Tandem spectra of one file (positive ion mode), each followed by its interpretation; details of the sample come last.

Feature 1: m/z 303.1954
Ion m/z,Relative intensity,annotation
95.086,19,C7H11+
105.070,15,C8H9+
124.076,22,
125.096,12,C8H13O+
133.101,21,C10H13+
145.101,18,C11H13+
147.117,23,C11H15+
180.102,71,
227.180,26,C17H23+ (C2H4O3 lost)
228.187,26,C17H24+•
239.179,17,C18H23+ (CH2O2 + H2O lost)
257.189,20,C18H25O+ (CH2O2 lost)
285.183,20,
303.195,100,precursor
Ion formula C19H27O3+; adduct and structure open. Confidence 1.00. Retention time: 3.5 min.

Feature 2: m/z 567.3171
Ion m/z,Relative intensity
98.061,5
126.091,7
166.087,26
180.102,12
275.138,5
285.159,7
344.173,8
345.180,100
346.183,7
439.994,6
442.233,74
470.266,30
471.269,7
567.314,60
Fragments with one fitting formula: 166.087 C9H12NO2+, 126.091 C7H12NO+. Retention time: 3.6 min.

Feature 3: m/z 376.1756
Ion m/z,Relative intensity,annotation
95.086,6,C7H11+
146.027,6,
174.055,10,C10H8NO2+
188.071,15,C11H10NO2+
200.071,7,C12H10NO2+
298.143,9,
312.159,8,C19H22NO3+ (CH2O2 + H2O lost)
316.153,5,
322.144,6,C20H20NO3+ (3 H2O lost)
340.154,14,C20H22NO4+ (2 H2O lost)
357.204,46,
358.165,30,C20H24NO5+ (H2O lost)
358.207,23,
376.176,100,precursor
Best ion formula, uncertain: C20H26NO6+. Confidence 0.56. Retention time: 3.5 min.
Chance of each structure for C20H25NO6 [M+H]+: CNc1cc(O)c2c(c1)C=CCC(O)C(O)C(=O)C=CC(C)C(C)OC2=O (0.18); O=C(O)CCCCCCC1C(=O)CC(O)C1C=Cc1ccc([N+](=O)[O-])cc1 (0.03); other (0.79)

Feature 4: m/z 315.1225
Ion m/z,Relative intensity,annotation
105.070,8,C8H9+
107.050,22,C7H7O+
123.044,16,C7H7O2+
133.065,100,C9H9O+
145.065,7,C10H9O+
147.080,8,C10H11O+
147.117,8,C11H15+
149.060,19,C9H9O2+
165.054,8,C9H9O3+
269.190,10,
279.101,14,C18H15O3+ (2 H2O lost)
297.112,17,C18H17O4+ (H2O lost)
315.124,6,precursor
Tentatively 6-Hydroxyenterolactone, O=C1OCC(Cc2cccc(O)c2)C1Cc1cc(O)ccc1O or a related isomer (C18H18O5, [M+H]+). Likely class: Furanoid lignans. Confidence 0.52. Retention time: 3.6 min.
Chance of each structure for C18H18O5 [M+H]+: 5-Hydroxyenterolactone, O=C1OCC(Cc2cccc(O)c2)C1Cc1cc(O)cc(O)c1 (0.26); 4'-Hydroxyenterolactone, O=C1OCC(Cc2ccc(O)c(O)c2)C1Cc1cccc(O)c1 (0.10); 4-Hydroxyenterolactone, O=C1OCC(Cc2cccc(O)c2)C1Cc1ccc(O)c(O)c1 (0.08); 6'-Hydroxyenterolactone, O=C1OCC(Cc2cc(O)ccc2O)C1Cc1cccc(O)c1 (0.04); 6-Hydroxyenterolactone, O=C1OCC(Cc2cccc(O)c2)C1Cc1cc(O)ccc1O (0.04); other (0.48)

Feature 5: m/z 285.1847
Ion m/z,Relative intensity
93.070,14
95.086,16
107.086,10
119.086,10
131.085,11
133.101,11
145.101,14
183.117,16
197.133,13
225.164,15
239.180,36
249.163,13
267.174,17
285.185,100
Mass differences fit H2O to 267.174, 2 H2O to 249.163, CH2O2 to 239.180, C2H4O2 to 225.164. Fragments with one fitting formula: 145.101 C11H13+, 133.101 C10H13+, 131.085 C10H11+, 119.086 C9H11+, 107.086 C8H11+, 95.086 C7H11+, 93.070 C7H9+. Retention time: 3.7 min.

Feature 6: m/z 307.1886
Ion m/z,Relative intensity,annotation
107.086,72,C8H11+
121.101,14,C9H13+
122.096,27,
126.091,8,
149.096,15,C10H13O+
167.107,100,C10H15O2+
175.111,8,C12H15O+
182.118,61,
191.143,8,C13H19O+
215.143,10,C15H19O+ (C3H8O3 lost)
247.171,10,
261.185,22,C17H25O2+ (CH2O2 lost)
289.179,30,C18H25O3+ (H2O lost)
307.190,49,precursor
Best ion formula, uncertain: C18H27O4+. Confidence 0.80. Retention time: 3.7 min.

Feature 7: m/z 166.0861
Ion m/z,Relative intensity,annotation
84.960,55,
93.070,7,C7H9+ (C2H3NO2 lost)
102.971,13,
105.070,7,C8H9+ (CH3NO2 lost)
106.066,27,C7H8N+ (C2H4O2 lost)
107.073,6,C7H9N+•
107.086,22,C8H11+ (CHNO2 lost)
120.081,32,C8H10N+ (CH2O2 lost)
121.101,8,
124.087,7,
148.076,8,C9H10NO+ (H2O lost)
149.023,6,
149.095,6,
166.086,100,precursor
Likely formula C9H11NO2 ([M+H]+, ion C9H12NO2+). Confidence 0.71. Retention time: 3.6 min.
Chance of each structure for C9H11NO2 [M+H]+: 3-(4-Aminophenyl)propionic acid, Nc1ccc(CCC(=O)O)cc1 (0.17); other (0.83)

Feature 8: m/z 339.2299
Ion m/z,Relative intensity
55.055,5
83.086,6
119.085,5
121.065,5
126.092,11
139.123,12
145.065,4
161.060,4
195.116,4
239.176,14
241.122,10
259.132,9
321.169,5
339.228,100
Fragments with one fitting formula: 139.123 C8H15N2+, 126.092 C7H12NO+, 121.065 C8H9O+, 119.085 C9H11+, 83.086 C6H11+. Retention time: 3.5 min.

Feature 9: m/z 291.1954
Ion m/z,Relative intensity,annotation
69.071,26,C5H9+
81.070,35,C6H9+
93.070,32,C7H9+
95.086,31,C7H11+
107.086,22,C8H11+
121.101,24,C9H13+
131.086,27,C10H11+
147.117,27,C11H15+
151.075,19,C9H11O2+
166.086,39,
227.143,31,C16H19O+ (C2H8O2 lost)
245.153,31,C16H21O2+ (C2H6O lost)
273.185,29,C18H25O2+ (H2O lost)
291.195,100,precursor
Ion formula C18H27O3+; adduct and structure open. Confidence 0.99. Retention time: 3.6 min.

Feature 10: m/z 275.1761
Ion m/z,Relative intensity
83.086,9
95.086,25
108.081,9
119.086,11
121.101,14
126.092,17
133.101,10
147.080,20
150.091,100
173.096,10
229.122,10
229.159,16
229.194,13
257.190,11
Best ion formula, uncertain: C19H24Na+. Another ion of the same compound would help confirm this. Much of the strong signal is not assigned to this ion. Retention time: 3.7 min.

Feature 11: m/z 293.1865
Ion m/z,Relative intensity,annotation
83.086,6,C6H11+
93.070,4,C7H9+
95.086,5,C7H11+
105.070,5,C8H9+
107.050,4,C7H7O+
108.081,30,C7H10N+
126.091,6,C7H12NO+
150.091,11,C9H12NO+
151.112,5,C10H15O+
159.117,4,C12H15+
168.102,100,C9H14NO2+
169.105,5,
275.201,4,
293.183,8,precursor
Ion formula C16H25N2O3+; adduct and structure open. A better scan would help confirm this. Confidence 0.92. Retention time: 3.7 min.

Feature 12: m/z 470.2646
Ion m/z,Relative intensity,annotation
55.055,7,C4H7+
83.086,13,C6H11+
126.091,12,C7H12NO+
166.086,25,C9H12NO2+
178.086,6,C10H12NO2+
180.102,11,C10H14NO2+
285.159,8,C17H21N2O2+
301.155,5,C17H21N2O3+
303.170,5,C17H23N2O3+
345.145,9,C18H21N2O5+
345.181,100,C19H25N2O4+
346.184,11,
470.265,84,precursor
Best ion formula, uncertain: C26H36N3O5+. Possibly formed in the source. Confidence 0.86. Retention time: 3.6 min.

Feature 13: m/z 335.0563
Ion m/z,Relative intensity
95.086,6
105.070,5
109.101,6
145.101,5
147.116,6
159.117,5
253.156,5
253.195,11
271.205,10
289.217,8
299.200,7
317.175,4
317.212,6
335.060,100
Fragments with one fitting formula: 145.101 C11H13+, 109.101 C8H13+, 105.070 C8H9+, 95.086 C7H11+. Retention time: 3.6 min.

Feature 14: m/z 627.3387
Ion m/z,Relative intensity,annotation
126.092,7,C7H12NO+
132.011,6,
147.849,6,
159.091,8,C10H11N2+
180.101,8,C10H14NO2+
196.079,5,
299.139,6,C17H19N2O3+
359.160,9,C19H23N2O5+
377.171,100,C19H25N2O6+
466.234,17,C26H32N3O5+
484.243,8,C26H34N3O6+
502.254,24,C26H36N3O7+
562.319,7,
Best ion formula, uncertain: C33H47N4O8+. Confidence 0.63. Retention time: 3.7 min.

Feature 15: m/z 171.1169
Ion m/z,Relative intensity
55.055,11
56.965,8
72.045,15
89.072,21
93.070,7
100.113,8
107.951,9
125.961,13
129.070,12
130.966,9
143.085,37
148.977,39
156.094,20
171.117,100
Mass differences fit C2H4 to 143.085, C3H6 to 129.070, C6H6 to 93.070. Fragments with one fitting formula: 143.085 C11H11+, 129.070 C10H9+, 93.070 C7H9+. Retention time: 3.6 min.

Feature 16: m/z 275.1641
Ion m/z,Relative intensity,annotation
81.071,10,C6H9+
95.086,30,C7H11+
97.065,12,C6H9O+
107.086,15,C8H11+
121.101,16,C9H13+
133.101,12,C10H13+
147.117,13,C11H15+
169.101,12,C13H13+
171.117,25,C13H15+
173.133,16,C13H17+
211.148,14,C16H19+ (CH2O2 + H2O lost)
229.159,51,C16H21O+ (CH2O2 lost)
229.195,34,
275.164,100,precursor
Likely formula C17H22O3 ([M+H]+, ion C17H23O3+). Confidence 0.71. Retention time: 3.6 min.
Chance of each structure for C17H22O3 [M+H]+: Podocarpic acid, CC1(C(=O)O)CCCC2(C)c3cc(O)ccc3CCC12 (0.43); 13-Hydroxy-8,11,13-podocarpatrien-18-oic acid, CC1(C(=O)O)CCCC2(C)c3ccc(O)cc3CCC12 (0.06); CC12CCC(=O)C=C1CCC1C2=CCCC1(C)C(=O)O (0.05); other (0.46)

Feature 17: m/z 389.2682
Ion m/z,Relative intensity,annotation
93.070,28,C7H9+
95.086,53,C7H11+
121.101,27,C9H13+
145.101,24,C11H13+
147.117,28,C11H15+
157.101,28,C12H13+
159.117,32,C12H15+
211.148,22,C16H19+
335.237,37,C24H31O+ (3 H2O lost)
353.246,100,C24H33O2+ (2 H2O lost)
354.251,24,
371.185,29,
371.258,94,C24H35O3+ (H2O lost)
389.272,30,precursor
[M+H-2H2O]+ of C24H40O6; probably CC(CCC(=O)O)C1CCC2C3C(O)C(O)C4CC(O)CCC4(C)C3CC(O)C12C or a near isomer. Likely class: Steroids and steroid derivatives. Confidence 0.81. Retention time: 3.6 min.
Chance of each structure: 3beta,7alpha,12alpha-Trihydroxychol-5-en-24-oic Acid, CC(CCC(=O)O)C1CCC2C3C(O)C=C4CC(O)CCC4(C)C3CC(O)C12C as [M+H-H2O]+ (0.11); CC(CCC(=O)O)C1CCC2C3C(O)C(O)C4CC(O)CCC4(C)C3CC(O)C12C as [M+H-2H2O]+ (0.05); CC(CCC(=O)O)C1CCC2C3C(=O)C(O)C4CC(O)CCC4(C)C3CCC12C as [M+H-H2O]+ (0.04); other (0.80)

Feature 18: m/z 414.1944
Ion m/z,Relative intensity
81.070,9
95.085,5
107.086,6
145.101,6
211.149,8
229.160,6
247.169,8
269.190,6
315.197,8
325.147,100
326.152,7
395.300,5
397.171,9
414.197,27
Fragments with one fitting formula: 145.101 C11H13+, 107.086 C8H11+, 95.085 C7H11+, 81.070 C6H9+. Formula candidates: C23H29ClN3O2+, score 0.35. Retention time: 3.5 min.

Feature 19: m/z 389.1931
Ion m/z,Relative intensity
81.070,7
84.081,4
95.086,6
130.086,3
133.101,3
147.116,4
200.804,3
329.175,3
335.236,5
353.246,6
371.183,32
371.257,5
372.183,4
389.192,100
Mass differences fit H2O to 371.183. Fragments with one fitting formula: 133.101 C10H13+, 130.086 C6H12NO2+, 95.086 C7H11+, 84.081 C5H10N+, 81.070 C6H9+. Retention time: 3.5 min.

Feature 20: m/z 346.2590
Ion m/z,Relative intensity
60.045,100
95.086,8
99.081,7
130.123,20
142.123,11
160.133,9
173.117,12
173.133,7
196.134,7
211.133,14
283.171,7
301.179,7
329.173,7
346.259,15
Fragments with one fitting formula: 173.117 C9H17O3+, 160.133 C8H18NO2+, 142.123 C8H16NO+, 130.123 C7H16NO+, 99.081 C6H11O+, 95.086 C7H11+. Retention time: 3.7 min.

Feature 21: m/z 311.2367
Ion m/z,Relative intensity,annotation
93.070,14,C7H9+
95.086,20,C7H11+
108.045,19,
109.101,18,C8H13+
133.101,13,C10H13+
156.012,33,
156.077,59,
159.117,21,C12H15+
185.133,14,C14H17+
211.148,14,C16H19+
253.195,38,C19H25+ (C3H6O lost)
283.242,16,C21H31+ (CO lost)
293.227,34,C22H29+ (H2O lost)
311.237,100,precursor
Best ion formula, uncertain: C22H31O+. Another ion of the same compound would help confirm this. Confidence 0.83. Retention time: 3.8 min.

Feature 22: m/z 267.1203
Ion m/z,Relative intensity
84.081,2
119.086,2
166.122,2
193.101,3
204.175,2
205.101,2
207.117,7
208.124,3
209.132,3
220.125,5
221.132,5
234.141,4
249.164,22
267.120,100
Fragments with one fitting formula: 84.081 C5H10N+. Retention time: 3.5 min.

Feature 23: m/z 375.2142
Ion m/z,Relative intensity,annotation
340.154,8,
357.204,100,C20H30NaO4+ (H2O lost)
358.164,10,
358.208,11,
375.215,49,precursor
Likely formula C20H32O5 ([M+Na]+, ion C20H32NaO5+). A better scan would help confirm this. Confidence 0.89. Retention time: 3.5 min.
Chance of each structure for C20H32O5 [M+Na]+: Prostaglandin E2, CCCCCC(O)C=CC1C(O)CC(=O)C1CC=CCCCC(=O)O (0.40); PGI2, CCCCCC(O)C=CC1C(O)CC2OC(=CCCCC(=O)O)CC21 (0.21); PGD2 (LMFA03010004), CCCCCC(O)C=CC1C(=O)CC(O)C1CC=CCCCC(=O)O (0.08); Prostaglandin H2, CCCCCC(O)C=CC1C2CC(OO2)C1CC=CCCCC(=O)O (0.03); other (0.28)

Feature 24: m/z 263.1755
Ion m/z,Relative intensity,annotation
55.055,9,C4H7+
70.066,7,C4H8N+
83.086,18,C6H11+
93.070,5,C7H9+
96.081,100,C6H10N+
105.070,5,C8H9+
126.092,31,C7H12NO+
138.091,99,C8H12NO+
175.112,5,C12H15O+ (C3H8N2O lost)
203.107,20,C13H15O2+ (C2H8N2 lost)
217.122,8,C14H17O2+ (CH6N2 lost)
221.164,22,C13H21N2O+ (C2H2O lost)
245.117,11,
263.177,25,precursor
Best ion formula, uncertain: C15H23N2O2+. Confidence 0.58. Retention time: 3.5 min.

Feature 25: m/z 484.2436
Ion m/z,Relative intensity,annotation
110.022,7,
343.907,8,
359.160,100,C19H23N2O5+
360.162,14,
402.717,9,
Best ion formula, uncertain: C26H34N3O6+. Likely class: Carboxylic acids and derivatives. Confidence 0.61. Retention time: 3.7 min.

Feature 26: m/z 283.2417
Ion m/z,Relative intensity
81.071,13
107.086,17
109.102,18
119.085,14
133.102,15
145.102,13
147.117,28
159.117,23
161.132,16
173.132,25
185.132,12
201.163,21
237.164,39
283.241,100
Fragments with one fitting formula: 173.132 C13H17+, 161.132 C12H17+, 159.117 C12H15+, 147.117 C11H15+, 133.102 C10H13+, 119.085 C9H11+, 109.102 C8H13+, 107.086 C8H11+. Retention time: 3.8 min.

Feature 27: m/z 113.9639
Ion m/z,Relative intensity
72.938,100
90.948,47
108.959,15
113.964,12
Reads as iron adduct ion (FeC2H4NO+). Confidence 0.97. Retention time: 3.5 min.

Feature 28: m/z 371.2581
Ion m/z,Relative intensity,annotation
81.071,16,C6H9+
95.086,18,C7H11+
105.070,14,C8H9+
107.086,16,C8H11+
119.086,16,C9H11+
121.101,17,C9H13+
145.101,16,C11H13+
157.101,24,C12H13+
159.117,16,C12H15+
171.117,19,C13H15+
211.148,23,C16H19+
335.236,38,
353.247,100,C24H33O2+ (H2O lost)
371.257,98,precursor
Likely formula C24H38O5 ([M+H-2H2O]+, ion C24H35O3+). Likely class: Steroids and steroid derivatives. Confidence 0.78. Retention time: 3.7 min.
Chance of each structure for C24H38O5 [M+H-2H2O]+: CC(CCC(=O)O)C1CCC2C3C(=CC(O)C12C)C1(C)CCC(O)CC1CC3O (0.12); CC(CCC(=O)O)C1CCC2C3C(=O)C(O)C4CC(O)CCC4(C)C3CCC12C (0.10); CC(CCC(=O)O)C1CCC2C3C(O)C=C4CC(O)CCC4(C)C3C(O)CC12C (0.03); other (0.75)

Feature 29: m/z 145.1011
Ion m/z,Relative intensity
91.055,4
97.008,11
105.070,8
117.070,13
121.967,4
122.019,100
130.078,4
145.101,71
Ion formula C11H13+; adduct and structure open. Much of the strong signal is not assigned to this ion. Retention time: 3.6 min.

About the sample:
Source: Rattus norvegicus
Mass spectrometer: Q Exactive
Method: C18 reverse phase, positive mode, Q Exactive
Latitude and longitude as deposited: 42.06 N, 87.67 W
Extract: methanol-water methanol-water (1:1)
Time: time point 2
Material: feces
Treatment: control diet
Strain: Sprague Dawley
Study: ONR Primary - Stool and Plasma
Keywords: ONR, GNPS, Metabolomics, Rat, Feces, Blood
